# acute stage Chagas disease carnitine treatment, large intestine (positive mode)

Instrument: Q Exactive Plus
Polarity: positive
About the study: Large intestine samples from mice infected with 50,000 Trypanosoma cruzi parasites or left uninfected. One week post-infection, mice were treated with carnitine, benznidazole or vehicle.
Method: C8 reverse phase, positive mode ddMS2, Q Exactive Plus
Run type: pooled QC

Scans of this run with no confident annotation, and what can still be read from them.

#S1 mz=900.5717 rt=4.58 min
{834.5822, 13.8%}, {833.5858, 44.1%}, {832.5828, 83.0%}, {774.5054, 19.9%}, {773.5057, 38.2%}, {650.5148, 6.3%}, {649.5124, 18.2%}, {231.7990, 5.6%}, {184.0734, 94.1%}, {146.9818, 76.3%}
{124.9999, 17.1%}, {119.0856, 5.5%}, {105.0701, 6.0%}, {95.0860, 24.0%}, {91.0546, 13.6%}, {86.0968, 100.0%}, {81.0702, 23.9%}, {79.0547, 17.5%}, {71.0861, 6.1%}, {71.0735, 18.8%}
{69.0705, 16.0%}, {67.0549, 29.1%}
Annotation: Tentative composition C49H84NNaO10P+. This ion alone may not settle the call.
Annotated peaks: 67.0549: C5H7+ | 69.0705: C5H9+ | 71.0861: C5H11+ | 79.0547: C6H7+ | 81.0702: C6H9+ | 86.0968: C5H12N+ | 91.0546: C7H7+ | 95.0860: C7H11+ | 105.0701: C8H9+ | 119.0856: C9H11+ | 146.9818: C2H5NaO4P+

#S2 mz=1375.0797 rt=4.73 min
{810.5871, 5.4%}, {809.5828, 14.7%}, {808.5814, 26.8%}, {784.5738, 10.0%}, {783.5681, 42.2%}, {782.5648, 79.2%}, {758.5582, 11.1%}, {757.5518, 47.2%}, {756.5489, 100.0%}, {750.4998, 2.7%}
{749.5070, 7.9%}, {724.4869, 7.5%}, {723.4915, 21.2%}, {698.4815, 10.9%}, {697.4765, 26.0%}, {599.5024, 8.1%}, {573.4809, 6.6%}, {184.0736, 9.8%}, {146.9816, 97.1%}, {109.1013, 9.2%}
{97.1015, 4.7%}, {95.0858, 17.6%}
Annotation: By mass alone: 109.1013 C8H13+, 95.0858 C7H11+. No confident formula. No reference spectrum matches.

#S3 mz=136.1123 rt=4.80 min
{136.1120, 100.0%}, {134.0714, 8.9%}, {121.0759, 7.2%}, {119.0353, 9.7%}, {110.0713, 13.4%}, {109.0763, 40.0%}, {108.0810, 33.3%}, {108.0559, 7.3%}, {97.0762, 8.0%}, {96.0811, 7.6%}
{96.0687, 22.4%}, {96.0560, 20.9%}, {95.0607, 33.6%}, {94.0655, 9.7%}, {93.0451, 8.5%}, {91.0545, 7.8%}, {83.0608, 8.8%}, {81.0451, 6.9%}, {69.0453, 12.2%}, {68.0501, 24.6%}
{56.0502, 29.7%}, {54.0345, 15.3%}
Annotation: Tentative composition C9H14N+.

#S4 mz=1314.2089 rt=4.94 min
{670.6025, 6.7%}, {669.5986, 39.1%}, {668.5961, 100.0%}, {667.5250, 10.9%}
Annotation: Tentative composition C84H158N2NaO6+. This ion alone may not settle the call. Much of the strong signal is not assigned to this ion.

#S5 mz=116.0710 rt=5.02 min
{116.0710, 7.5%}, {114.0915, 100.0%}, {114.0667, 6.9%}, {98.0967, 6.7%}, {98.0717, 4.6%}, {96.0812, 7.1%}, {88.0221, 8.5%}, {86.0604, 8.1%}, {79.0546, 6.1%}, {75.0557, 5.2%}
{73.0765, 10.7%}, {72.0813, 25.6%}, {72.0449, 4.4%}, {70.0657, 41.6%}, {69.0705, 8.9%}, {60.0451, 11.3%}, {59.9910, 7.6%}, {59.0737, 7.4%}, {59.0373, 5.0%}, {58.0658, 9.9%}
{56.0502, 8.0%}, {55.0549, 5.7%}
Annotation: C5H10NO2+; most likely C5H9NO2 as [M+H]+. No structure assigned.

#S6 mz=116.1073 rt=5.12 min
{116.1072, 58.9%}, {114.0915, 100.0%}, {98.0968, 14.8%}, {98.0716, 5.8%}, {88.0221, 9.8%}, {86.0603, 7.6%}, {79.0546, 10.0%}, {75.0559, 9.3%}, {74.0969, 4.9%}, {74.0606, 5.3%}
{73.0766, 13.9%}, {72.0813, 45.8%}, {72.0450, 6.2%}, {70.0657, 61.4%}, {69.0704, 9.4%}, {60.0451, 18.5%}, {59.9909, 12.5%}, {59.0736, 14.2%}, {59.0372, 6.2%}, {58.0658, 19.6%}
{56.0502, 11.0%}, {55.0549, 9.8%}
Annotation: Ion formula C6H14NO+; adduct and structure open.
Annotated peaks: 55.0549: C4H7+ | 56.0502: C3H6N+ | 58.0658: C3H8N+ | 60.0451: C2H6NO+ | 69.0704: C5H9+ | 70.0657: C4H8N+ | 72.0450: C3H6NO+ | 72.0813: C4H10N+ | 74.0606: C3H8NO+ | 74.0969: C4H12N+ | 86.0603: C4H8NO+ | 98.0968: C6H12N+ | 116.1072: C6H14NO+ precursor

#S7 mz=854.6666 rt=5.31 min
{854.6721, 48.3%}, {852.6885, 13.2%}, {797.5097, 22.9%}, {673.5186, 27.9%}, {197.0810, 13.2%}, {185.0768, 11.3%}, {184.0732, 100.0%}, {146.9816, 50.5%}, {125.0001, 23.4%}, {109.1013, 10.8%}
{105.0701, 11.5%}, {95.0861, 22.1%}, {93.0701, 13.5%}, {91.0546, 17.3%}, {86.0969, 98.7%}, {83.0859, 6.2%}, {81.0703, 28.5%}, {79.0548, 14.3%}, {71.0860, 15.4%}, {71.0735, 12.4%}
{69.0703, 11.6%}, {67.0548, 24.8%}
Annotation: By mass alone: 109.1013 C8H13+, 105.0701 C8H9+, 95.0861 C7H11+, 93.0701 C7H9+, 91.0546 C7H7+, 86.0969 C5H12N+, 83.0859 C6H11+, 81.0703 C6H9+, 79.0548 C6H7+, 71.0860 C5H11+, 69.0703 C5H9+, 67.0548 C5H7+. Often a marker: 91.0546 (benzyl or tropylium); isomers are possible. No confident formula. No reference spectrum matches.

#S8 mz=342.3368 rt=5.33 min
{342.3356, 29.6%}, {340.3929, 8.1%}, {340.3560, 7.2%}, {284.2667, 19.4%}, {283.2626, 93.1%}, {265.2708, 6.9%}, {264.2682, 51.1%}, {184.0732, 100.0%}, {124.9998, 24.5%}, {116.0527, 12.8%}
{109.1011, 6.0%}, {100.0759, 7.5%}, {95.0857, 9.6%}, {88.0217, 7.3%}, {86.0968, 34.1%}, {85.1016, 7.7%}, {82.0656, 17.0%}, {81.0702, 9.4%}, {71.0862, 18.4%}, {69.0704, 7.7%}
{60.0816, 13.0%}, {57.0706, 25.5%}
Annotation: By mass alone: 109.1011 C8H13+, 100.0759 C5H10NO+, 95.0857 C7H11+, 86.0968 C5H12N+, 85.1016 C6H13+, 82.0656 C5H8N+, 81.0702 C6H9+, 71.0862 C5H11+, 69.0704 C5H9+, 60.0816 C3H10N+, 57.0706 C4H9+. No confident formula. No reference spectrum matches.

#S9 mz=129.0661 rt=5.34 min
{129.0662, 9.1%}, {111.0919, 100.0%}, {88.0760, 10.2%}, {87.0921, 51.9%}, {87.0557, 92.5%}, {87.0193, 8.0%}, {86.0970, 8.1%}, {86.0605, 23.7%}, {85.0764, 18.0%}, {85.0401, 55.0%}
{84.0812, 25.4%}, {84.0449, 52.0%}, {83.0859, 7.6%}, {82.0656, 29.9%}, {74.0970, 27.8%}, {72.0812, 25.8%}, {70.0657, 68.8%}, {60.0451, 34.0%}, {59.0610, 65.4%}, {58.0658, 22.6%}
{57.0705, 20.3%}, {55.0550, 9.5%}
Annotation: Tentative composition C5H9N2O2+.
Annotated peaks: 55.0550: C4H7+ | 57.0705: C4H9+ | 58.0658: C3H8N+ | 59.0610: C2H7N2+ | 60.0451: C2H6NO+ | 70.0657: C4H8N+ | 84.0449: C4H6NO+ | 85.0401: C3H5N2O+ | 85.0764: C4H9N2+ | 86.0605: C4H8NO+ | 87.0193: C2H3N2O2+ | 87.0557: C3H7N2O+ | 129.0662: C5H9N2O2+ precursor

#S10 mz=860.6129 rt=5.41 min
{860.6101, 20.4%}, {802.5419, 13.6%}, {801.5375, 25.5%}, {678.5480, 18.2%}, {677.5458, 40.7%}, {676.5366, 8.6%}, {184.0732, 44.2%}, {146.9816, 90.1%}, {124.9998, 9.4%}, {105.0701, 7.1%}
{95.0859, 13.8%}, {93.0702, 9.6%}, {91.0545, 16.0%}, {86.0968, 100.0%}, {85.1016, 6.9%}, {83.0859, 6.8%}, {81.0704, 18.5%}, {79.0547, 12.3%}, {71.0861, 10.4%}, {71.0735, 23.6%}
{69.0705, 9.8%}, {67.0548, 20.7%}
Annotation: Tentative composition C48H88NNaO8P+.
Annotated peaks: 67.0548: C5H7+ | 69.0705: C5H9+ | 71.0861: C5H11+ | 79.0547: C6H7+ | 81.0704: C6H9+ | 83.0859: C6H11+ | 85.1016: C6H13+ | 86.0968: C5H12N+ | 91.0545: C7H7+ | 93.0702: C7H9+ | 95.0859: C7H11+ | 105.0701: C8H9+ | 146.9816: C2H5NaO4P+ | 860.6101: C48H88NNaO8P+ precursor

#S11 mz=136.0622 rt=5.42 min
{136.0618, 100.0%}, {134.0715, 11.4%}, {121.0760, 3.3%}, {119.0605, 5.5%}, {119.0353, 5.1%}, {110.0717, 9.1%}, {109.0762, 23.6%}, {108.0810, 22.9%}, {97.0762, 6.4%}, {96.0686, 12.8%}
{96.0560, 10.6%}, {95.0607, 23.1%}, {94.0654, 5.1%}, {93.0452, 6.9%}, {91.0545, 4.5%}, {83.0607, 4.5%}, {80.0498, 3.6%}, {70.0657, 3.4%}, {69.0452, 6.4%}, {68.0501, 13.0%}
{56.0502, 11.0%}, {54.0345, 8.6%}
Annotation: Ion formula C5H6N5+; adduct and structure open.

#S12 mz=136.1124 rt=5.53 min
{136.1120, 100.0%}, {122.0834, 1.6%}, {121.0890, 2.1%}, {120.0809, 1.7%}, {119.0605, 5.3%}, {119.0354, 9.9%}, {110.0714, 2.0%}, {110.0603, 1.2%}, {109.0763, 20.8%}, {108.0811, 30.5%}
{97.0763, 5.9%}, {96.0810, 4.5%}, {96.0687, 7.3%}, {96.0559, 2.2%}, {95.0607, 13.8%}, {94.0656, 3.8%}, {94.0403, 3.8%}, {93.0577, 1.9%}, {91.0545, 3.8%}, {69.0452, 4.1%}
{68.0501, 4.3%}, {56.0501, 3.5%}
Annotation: Ion formula C9H14N+; adduct and structure open.

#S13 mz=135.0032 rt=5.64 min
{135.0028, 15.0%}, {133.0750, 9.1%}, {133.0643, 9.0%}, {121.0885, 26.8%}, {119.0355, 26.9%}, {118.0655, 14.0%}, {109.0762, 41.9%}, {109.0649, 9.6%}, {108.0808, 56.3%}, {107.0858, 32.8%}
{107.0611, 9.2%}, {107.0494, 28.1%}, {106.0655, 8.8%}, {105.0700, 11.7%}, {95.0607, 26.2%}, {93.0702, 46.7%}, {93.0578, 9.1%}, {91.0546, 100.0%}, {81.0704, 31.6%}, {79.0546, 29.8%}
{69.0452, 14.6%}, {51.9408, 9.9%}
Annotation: No confident formula. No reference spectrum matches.

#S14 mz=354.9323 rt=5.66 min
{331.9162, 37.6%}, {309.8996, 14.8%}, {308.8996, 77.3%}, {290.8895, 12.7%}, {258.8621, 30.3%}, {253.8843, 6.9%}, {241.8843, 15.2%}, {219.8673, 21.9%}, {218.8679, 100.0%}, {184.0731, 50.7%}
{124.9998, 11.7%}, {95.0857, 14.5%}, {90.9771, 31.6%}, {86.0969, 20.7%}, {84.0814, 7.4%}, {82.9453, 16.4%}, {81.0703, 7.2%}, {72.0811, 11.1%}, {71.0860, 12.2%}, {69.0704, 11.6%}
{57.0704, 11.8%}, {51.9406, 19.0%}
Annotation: Likely inorganic or metal-containing ion.

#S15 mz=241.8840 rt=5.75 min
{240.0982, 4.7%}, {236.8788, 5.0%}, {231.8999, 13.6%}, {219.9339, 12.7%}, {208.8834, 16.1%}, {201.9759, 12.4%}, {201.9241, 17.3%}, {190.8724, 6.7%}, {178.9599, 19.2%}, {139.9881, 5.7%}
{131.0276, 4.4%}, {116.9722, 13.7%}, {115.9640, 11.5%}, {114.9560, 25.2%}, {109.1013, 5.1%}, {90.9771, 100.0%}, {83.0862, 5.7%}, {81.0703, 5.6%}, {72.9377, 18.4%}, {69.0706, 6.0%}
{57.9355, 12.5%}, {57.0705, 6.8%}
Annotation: Likely inorganic or metal-containing ion.

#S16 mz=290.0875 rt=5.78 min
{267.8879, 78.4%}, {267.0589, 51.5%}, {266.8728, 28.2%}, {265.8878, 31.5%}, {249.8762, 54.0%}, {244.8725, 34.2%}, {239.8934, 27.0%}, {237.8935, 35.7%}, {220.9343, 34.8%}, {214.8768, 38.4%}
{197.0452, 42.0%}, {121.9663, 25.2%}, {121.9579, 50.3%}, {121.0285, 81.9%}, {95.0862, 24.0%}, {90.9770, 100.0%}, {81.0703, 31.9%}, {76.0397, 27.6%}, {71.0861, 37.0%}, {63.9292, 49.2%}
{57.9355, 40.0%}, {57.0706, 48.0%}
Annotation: Ion formula C11H16NO8+; adduct and structure open. This scan alone may not settle the call. Much of the strong signal is not assigned to this ion.

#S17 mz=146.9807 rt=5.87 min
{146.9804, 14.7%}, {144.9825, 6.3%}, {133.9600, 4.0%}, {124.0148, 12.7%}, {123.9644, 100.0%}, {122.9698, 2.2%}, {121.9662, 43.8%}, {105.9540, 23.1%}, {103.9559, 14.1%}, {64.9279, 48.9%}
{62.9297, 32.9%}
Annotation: Likely inorganic or metal-containing ion.

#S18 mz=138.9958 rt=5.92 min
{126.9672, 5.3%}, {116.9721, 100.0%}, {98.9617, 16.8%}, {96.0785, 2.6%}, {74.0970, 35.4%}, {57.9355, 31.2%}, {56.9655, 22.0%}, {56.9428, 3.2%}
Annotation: Likely inorganic or metal-containing ion.

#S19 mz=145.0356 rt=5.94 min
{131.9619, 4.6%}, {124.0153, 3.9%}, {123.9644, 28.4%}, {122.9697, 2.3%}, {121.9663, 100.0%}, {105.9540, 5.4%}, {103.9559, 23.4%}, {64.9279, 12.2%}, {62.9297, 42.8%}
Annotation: Likely inorganic or metal-containing ion. This scan alone may not settle the call.

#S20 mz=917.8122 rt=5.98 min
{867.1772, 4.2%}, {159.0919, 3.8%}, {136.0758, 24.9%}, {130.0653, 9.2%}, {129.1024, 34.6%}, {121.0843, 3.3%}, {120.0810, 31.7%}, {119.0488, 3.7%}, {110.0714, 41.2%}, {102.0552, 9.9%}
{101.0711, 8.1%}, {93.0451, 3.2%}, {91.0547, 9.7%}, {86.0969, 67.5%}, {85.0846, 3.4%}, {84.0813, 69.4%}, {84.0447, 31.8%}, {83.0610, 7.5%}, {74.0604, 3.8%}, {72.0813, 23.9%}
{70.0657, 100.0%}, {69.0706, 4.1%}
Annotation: By mass alone: 130.0653 C9H8N+, 120.0810 C8H10N+, 110.0714 C5H8N3+, 102.0552 C4H8NO2+, 101.0711 C4H9N2O+, 91.0547 C7H7+, 86.0969 C5H12N+, 84.0813 C5H10N+, 84.0447 C4H6NO+, 83.0610 C4H7N2+, 72.0813 C4H10N+, 70.0657 C4H8N+. Often a marker: 120.0810 (phenylalanine immonium), 110.0714 (histidine immonium), 86.0969 (leucine or isoleucine immonium); isomers are possible. No confident formula. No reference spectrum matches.

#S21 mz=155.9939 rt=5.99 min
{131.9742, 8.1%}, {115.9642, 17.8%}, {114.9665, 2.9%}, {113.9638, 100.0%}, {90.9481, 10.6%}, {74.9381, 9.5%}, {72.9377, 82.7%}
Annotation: Likely inorganic or metal-containing ion.

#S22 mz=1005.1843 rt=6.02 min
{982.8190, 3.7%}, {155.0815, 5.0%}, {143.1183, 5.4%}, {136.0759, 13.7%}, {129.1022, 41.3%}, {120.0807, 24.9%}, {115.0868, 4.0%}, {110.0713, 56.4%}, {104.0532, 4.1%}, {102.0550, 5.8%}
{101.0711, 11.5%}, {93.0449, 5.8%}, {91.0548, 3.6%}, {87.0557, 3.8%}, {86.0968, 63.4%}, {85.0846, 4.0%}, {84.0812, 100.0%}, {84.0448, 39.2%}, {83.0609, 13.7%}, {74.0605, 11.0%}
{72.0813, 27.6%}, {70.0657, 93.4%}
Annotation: By mass alone: 143.1183 C7H15N2O+, 136.0759 C8H10NO+, 120.0807 C8H10N+, 110.0713 C5H8N3+, 102.0550 C4H8NO2+, 101.0711 C4H9N2O+, 93.0449 C5H5N2+, 86.0968 C5H12N+, 84.0812 C5H10N+, 84.0448 C4H6NO+, 83.0609 C4H7N2+, 74.0605 C3H8NO+, 72.0813 C4H10N+, 70.0657 C4H8N+. Often a marker: 120.0807 (phenylalanine immonium), 110.0713 (histidine immonium), 86.0968 (leucine or isoleucine immonium); isomers are possible. No confident formula. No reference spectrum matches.
